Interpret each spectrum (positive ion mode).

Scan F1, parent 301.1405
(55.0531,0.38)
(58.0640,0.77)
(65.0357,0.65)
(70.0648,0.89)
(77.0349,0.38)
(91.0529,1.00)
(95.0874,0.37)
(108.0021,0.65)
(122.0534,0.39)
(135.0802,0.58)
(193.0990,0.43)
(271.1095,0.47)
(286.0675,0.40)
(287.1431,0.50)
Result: Small ions: 135.0802 C9H11O+, 70.0648 C4H8N+. Often a marker: 70.0648 (proline immonium); isomers are possible. No confident formula. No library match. Eluted at 19.0 min.

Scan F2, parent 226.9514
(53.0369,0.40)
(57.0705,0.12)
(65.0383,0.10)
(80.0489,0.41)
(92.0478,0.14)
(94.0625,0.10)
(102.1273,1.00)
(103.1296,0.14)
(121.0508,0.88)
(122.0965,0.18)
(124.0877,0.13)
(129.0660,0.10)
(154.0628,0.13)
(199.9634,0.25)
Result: No confident formula. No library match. Eluted at 19.0 min.

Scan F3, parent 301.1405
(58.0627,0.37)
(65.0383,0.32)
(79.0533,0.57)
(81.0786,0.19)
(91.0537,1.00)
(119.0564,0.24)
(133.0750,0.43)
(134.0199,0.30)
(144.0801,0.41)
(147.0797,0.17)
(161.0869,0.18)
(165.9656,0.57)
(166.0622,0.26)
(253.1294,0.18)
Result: Tentative composition C16H22NaO4+. A better scan would help confirm this. Much of the strong signal is not assigned to this ion. Eluted at 19.0 min.

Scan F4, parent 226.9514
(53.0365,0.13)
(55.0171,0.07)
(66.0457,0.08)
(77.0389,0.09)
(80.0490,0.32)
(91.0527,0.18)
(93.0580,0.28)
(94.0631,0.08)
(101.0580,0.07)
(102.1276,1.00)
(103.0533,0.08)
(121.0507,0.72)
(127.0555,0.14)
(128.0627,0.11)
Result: No confident formula. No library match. Eluted at 19.1 min.

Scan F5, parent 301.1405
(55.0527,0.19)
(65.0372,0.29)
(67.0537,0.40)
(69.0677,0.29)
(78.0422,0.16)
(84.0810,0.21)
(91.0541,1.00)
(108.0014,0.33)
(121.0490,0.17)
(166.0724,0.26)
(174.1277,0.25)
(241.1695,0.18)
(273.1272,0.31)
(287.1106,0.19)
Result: Small ions: 166.0724 C6H8N5O+, 91.0541 C7H7+, 84.0810 C5H10N+, 67.0537 C5H7+. Often a marker: 91.0541 (benzyl or tropylium), 84.0810 (lysine or pipecolate immonium); isomers are possible. No confident formula. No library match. Eluted at 19.1 min.

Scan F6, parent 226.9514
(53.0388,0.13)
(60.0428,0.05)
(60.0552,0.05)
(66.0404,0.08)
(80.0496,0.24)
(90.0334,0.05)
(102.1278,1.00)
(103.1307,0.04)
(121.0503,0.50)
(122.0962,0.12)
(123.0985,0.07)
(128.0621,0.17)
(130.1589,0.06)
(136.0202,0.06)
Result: No confident formula. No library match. Eluted at 19.1 min.

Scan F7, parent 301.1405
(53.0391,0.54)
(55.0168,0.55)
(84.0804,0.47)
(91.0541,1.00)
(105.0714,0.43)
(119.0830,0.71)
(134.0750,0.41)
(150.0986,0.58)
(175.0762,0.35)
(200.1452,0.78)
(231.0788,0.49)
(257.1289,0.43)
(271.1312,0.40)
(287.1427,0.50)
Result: Small ions: 91.0541 C7H7+, 84.0804 C5H10N+. Often a marker: 91.0541 (benzyl or tropylium), 84.0804 (lysine or pipecolate immonium); isomers are possible. No confident formula. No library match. Eluted at 19.1 min.

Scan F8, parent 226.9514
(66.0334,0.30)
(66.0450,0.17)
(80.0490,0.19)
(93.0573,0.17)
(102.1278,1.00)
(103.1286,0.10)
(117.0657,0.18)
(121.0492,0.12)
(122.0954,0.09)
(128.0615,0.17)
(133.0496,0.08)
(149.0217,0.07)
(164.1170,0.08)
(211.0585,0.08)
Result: No confident formula. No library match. Eluted at 19.2 min.

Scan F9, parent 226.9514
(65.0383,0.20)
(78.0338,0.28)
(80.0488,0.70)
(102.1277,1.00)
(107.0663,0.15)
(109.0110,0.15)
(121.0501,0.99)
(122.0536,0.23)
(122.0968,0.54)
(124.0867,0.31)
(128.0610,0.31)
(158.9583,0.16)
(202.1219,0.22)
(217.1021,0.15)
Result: No confident formula. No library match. Eluted at 19.2 min.

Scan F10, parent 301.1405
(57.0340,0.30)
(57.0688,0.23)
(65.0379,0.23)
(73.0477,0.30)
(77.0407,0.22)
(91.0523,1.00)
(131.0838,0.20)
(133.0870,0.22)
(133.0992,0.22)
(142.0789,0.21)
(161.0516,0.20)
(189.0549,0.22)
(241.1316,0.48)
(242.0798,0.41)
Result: Tentative composition C16H22NaO4+. Eluted at 19.2 min.

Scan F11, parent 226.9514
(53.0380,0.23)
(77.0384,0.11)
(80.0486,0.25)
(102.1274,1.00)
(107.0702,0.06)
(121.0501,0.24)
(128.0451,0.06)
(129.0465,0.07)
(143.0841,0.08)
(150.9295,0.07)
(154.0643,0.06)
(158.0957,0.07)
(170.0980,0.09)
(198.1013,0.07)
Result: No confident formula. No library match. Eluted at 19.3 min.

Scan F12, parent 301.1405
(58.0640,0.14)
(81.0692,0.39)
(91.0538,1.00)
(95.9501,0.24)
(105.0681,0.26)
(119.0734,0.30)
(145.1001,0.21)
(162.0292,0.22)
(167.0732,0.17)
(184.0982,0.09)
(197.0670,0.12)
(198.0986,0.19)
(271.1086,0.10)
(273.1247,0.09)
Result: Tentative composition C16H22NaO4+. A better scan would help confirm this. Confidence 0.89. Eluted at 19.3 min.
Annotated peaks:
- 162.0292: C7H7NaO3+•
- 145.1001: C11H13+
- 91.0538: C7H7+
- 81.0692: C6H9+

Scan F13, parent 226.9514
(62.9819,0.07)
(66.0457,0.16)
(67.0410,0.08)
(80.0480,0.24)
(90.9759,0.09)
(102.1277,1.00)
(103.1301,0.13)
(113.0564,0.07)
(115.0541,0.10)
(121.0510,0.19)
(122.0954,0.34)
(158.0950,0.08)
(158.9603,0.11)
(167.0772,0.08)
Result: No confident formula. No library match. Eluted at 19.3 min.

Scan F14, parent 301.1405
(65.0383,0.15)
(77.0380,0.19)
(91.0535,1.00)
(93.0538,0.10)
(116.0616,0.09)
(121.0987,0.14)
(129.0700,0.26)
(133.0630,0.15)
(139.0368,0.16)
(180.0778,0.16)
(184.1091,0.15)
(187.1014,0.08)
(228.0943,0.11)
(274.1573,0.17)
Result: Tentative composition C16H22NaO4+. A better scan would help confirm this. Confidence 0.81. Eluted at 19.3 min.
Annotated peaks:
- 180.0778: C10H12O3+•
- 139.0368: C5H8NaO3+
- 133.0630: C7H10NaO+
- 129.0700: C10H9+
- 93.0538: C3H9O3+
- 91.0535: C7H7+
- 77.0380: C6H5+
- 65.0383: C5H5+

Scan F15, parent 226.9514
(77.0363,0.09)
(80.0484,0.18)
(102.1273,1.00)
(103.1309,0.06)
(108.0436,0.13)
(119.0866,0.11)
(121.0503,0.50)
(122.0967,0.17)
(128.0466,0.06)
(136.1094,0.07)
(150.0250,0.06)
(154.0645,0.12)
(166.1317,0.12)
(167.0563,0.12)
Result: No confident formula. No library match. Eluted at 19.4 min.

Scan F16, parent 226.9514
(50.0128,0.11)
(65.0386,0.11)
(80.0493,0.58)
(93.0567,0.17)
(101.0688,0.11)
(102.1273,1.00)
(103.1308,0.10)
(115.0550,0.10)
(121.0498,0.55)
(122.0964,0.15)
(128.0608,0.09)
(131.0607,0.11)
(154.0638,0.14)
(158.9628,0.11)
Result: No confident formula. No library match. Eluted at 19.4 min.

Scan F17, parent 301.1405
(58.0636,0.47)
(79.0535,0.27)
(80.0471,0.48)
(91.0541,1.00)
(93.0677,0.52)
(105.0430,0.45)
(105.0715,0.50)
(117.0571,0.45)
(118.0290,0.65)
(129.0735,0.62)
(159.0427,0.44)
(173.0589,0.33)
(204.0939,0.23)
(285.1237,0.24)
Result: Tentative composition C16H22NaO4+. A better scan would help confirm this. Eluted at 19.4 min.

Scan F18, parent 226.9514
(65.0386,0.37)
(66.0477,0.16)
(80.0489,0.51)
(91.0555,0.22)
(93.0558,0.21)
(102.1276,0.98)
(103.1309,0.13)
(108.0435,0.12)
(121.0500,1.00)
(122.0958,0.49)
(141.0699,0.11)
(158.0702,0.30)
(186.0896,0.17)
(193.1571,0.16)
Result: No confident formula. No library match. Eluted at 19.5 min.

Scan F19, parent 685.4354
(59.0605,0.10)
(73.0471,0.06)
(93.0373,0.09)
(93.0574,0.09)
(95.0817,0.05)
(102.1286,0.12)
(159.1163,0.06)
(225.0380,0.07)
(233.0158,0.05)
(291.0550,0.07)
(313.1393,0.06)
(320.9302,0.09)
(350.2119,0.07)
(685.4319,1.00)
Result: Small ions: 159.1163 C12H15+, 59.0605 C2H7N2+. No confident formula. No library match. Eluted at 19.5 min.

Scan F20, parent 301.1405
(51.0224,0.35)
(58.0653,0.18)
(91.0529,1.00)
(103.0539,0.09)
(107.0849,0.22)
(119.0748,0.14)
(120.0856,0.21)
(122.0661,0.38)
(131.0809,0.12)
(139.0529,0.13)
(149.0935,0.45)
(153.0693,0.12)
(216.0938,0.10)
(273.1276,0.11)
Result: Tentative composition C16H22NaO4+. A better scan would help confirm this. Eluted at 19.5 min.

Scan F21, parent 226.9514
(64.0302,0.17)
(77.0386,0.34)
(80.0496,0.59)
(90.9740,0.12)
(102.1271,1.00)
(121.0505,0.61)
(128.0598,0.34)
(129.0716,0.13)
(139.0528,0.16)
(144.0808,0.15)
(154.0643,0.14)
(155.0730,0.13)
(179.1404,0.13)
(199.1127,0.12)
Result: No confident formula. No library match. Eluted at 19.6 min.

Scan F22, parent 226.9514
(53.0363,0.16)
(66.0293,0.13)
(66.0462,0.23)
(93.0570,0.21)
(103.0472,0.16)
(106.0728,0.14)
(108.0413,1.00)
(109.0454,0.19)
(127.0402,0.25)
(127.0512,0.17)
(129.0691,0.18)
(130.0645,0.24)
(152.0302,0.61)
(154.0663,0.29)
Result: No confident formula. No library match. Eluted at 19.7 min.

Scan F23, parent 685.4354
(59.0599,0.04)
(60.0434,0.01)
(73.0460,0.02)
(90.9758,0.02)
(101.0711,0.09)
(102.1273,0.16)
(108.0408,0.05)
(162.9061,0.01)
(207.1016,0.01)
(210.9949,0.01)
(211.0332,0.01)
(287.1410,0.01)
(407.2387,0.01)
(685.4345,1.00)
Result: Small ions: 102.1273 C6H16N+, 101.0711 C4H9N2O+, 59.0599 C2H7N2+. No confident formula. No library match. Eluted at 19.7 min.

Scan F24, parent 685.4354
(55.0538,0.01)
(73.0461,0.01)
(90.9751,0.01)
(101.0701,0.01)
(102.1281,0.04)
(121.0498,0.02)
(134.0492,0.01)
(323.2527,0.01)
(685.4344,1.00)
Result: Small ions: 121.0498 C4H9O4+, 55.0538 C4H7+. No confident formula. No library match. Eluted at 19.8 min.

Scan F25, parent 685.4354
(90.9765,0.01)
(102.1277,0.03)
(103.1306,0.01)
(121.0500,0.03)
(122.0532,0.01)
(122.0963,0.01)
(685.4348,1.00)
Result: Small ions: 122.0963 C8H12N+, 102.1277 C6H16N+. No confident formula. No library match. Eluted at 20.0 min.

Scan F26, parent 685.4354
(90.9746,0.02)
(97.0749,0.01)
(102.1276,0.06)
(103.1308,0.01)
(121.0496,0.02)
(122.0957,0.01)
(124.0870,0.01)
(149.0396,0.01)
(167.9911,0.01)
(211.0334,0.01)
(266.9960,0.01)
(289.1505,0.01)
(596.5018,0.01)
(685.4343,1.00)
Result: Small ions: 124.0870 C6H10N3+, 122.0957 C8H12N+, 121.0496 C4H9O4+, 102.1276 C6H16N+. No confident formula. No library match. Eluted at 20.1 min.

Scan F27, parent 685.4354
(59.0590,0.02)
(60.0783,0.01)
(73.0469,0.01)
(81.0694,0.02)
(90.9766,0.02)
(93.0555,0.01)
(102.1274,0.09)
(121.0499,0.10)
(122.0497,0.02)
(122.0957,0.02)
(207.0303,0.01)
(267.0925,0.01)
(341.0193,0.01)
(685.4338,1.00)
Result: Small ions: 122.0957 C8H12N+, 102.1274 C6H16N+, 81.0694 C6H9+. No confident formula. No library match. Eluted at 20.1 min.

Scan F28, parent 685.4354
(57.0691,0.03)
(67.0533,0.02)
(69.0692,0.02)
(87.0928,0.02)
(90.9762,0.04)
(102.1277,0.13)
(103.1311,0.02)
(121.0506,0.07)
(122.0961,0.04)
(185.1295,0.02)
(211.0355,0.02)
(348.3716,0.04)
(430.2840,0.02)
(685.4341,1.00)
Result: Small ions: 122.0961 C8H12N+, 121.0506 C5H5N4+, 102.1277 C6H16N+. No confident formula. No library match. Eluted at 20.2 min.

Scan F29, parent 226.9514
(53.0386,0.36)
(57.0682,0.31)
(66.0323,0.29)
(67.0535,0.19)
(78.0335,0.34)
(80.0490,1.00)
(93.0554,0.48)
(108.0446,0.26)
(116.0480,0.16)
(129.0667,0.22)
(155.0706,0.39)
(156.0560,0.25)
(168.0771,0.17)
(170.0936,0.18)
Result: No confident formula. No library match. Eluted at 20.2 min.

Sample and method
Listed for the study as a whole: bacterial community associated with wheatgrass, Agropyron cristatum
Instrument: Agilent iFunnel 6550 Q-ToF LC/MS System
Study design: Time-course study of the metabolic stability of control and wheatgrass-associated mixed microbial cultures.
Material: mixed microbial culture
Title: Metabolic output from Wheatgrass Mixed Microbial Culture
